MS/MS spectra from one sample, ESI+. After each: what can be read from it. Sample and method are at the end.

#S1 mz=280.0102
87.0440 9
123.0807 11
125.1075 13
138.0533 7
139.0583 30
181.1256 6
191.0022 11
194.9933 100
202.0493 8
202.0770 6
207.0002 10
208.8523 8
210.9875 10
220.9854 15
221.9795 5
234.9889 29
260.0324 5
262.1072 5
Ion formula probably C12H10NO3S2+. Confidence 0.60.
Peak assignments: 234.9889 = C11H7O2S2+ (CH3NO lost) | 210.9875 = C9H7O2S2+ (C3H3NO lost) | 202.0493 = C11H8NO3+ (CH2S2 lost) | 194.9933 = C9H7OS2+ (C3H3NO2 lost)

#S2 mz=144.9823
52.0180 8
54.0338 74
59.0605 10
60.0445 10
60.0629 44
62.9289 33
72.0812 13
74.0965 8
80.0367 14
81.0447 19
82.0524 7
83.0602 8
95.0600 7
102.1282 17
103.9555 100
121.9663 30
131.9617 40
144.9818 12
No confident match or formula.

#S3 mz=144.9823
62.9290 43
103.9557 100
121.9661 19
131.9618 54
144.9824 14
Likely inorganic or metal-containing ion. Confidence 0.80.
